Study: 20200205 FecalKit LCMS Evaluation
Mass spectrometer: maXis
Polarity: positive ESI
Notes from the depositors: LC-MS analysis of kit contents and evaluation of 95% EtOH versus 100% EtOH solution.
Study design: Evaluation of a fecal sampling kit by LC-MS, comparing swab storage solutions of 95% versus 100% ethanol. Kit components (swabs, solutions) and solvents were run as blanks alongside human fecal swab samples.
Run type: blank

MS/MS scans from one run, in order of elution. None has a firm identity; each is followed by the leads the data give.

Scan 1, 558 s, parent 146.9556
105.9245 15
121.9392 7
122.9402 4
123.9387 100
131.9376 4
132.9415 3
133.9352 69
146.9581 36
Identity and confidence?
Likely inorganic or metal-containing ion. Confidence 0.80.

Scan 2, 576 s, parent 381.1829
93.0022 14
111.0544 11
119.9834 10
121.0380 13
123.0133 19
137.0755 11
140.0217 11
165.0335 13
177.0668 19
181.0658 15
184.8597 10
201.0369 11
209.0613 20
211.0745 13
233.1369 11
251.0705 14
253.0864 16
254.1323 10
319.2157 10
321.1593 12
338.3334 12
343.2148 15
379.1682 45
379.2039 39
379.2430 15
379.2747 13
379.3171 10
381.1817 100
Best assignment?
Precursor loses C2H4O2 to 321.1593. Main product ions: 253.0864 C16H13O3+, 251.0705 C16H11O3+, 181.0658 C13H9O+, 177.0668 C9H9N2O2+. Tentative composition C22H25N2O4+.

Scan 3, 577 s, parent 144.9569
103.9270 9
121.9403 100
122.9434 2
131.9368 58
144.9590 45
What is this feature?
Likely inorganic or metal-containing ion. Confidence 0.80.

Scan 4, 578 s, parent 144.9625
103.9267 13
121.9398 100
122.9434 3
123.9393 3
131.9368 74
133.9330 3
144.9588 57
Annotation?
Likely inorganic or metal-containing ion. Confidence 0.80.

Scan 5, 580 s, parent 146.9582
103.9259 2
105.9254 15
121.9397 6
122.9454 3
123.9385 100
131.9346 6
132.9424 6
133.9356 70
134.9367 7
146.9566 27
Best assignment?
Likely inorganic or metal-containing ion. Confidence 0.80.

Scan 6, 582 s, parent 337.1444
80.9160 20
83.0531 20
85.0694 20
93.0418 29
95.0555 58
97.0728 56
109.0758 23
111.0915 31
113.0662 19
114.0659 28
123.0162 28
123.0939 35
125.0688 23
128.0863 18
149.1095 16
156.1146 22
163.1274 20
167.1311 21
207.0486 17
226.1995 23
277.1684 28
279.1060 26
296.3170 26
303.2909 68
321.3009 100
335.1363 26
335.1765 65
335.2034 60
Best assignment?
Formula: undetermined. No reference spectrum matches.

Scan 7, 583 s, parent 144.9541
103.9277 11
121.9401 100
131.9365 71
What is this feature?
Likely inorganic or metal-containing ion. Confidence 0.80.

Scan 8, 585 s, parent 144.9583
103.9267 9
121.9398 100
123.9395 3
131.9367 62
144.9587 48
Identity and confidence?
Likely inorganic or metal-containing ion. Confidence 0.80.

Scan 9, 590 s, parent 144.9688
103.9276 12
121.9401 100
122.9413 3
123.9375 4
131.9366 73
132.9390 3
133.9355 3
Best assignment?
Likely inorganic or metal-containing ion. Confidence 0.80.

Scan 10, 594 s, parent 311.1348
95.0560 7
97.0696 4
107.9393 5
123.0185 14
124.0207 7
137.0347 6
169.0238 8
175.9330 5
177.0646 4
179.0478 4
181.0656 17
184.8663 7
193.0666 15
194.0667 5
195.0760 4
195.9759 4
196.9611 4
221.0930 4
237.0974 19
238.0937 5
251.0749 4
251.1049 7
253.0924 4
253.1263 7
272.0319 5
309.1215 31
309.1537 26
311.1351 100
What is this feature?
Formula: undetermined. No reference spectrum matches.

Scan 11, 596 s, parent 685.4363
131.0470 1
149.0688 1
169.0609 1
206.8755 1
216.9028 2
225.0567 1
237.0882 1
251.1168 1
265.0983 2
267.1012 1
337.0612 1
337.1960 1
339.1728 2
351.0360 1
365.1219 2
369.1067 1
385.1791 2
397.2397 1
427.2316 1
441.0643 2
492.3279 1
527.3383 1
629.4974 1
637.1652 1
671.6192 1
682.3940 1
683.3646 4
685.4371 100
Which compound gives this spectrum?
Tentative composition C42H63NaO4P+. Another ion of the same compound would help confirm this.

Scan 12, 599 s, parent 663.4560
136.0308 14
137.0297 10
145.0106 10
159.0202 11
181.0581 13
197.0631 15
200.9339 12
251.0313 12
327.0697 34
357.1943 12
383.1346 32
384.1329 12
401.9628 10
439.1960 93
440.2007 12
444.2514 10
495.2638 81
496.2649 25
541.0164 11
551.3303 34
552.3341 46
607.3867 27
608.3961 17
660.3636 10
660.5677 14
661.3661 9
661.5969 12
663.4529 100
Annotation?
Fragments: 551.3303 C34H48O4P+, 495.2638 C30H40O4P+. Likely formula C42H63O4P ([M+H]+, ion C42H64O4P+).

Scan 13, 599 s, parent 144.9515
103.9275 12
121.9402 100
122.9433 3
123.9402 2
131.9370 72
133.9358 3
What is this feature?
Likely inorganic or metal-containing ion. Confidence 0.80.

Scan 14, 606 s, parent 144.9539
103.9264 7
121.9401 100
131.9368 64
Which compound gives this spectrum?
Likely inorganic or metal-containing ion. Confidence 0.80.

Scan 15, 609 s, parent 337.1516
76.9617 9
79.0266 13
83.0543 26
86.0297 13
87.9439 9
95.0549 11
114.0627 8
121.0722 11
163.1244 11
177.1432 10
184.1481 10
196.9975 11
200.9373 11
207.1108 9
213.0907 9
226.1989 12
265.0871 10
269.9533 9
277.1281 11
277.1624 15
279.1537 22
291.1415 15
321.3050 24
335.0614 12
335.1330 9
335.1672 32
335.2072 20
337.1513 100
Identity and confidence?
Precursor loses C2H4O2 to 277.1281. Formula: undetermined. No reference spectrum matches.

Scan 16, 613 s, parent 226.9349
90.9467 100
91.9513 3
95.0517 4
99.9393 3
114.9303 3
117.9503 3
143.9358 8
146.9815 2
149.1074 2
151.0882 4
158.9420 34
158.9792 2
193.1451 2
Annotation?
Likely inorganic or metal-containing ion. Confidence 0.80.

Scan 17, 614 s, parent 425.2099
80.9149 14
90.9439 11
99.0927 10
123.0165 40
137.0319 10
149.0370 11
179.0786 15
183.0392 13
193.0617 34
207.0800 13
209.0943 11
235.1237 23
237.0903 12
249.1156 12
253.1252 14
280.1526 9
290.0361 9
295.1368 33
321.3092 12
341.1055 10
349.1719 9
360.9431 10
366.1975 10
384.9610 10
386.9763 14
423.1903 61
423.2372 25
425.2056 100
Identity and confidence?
Ranked ion formulas (unconfirmed): C24H29N2O5+ (score 0.36, explains 57%). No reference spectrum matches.

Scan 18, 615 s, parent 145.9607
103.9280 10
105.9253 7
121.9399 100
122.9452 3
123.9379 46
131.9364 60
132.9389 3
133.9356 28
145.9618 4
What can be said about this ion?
Likely inorganic or metal-containing ion. Confidence 0.80.

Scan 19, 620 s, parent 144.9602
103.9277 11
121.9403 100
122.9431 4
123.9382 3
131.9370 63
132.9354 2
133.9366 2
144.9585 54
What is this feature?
Likely inorganic or metal-containing ion. Confidence 0.80.
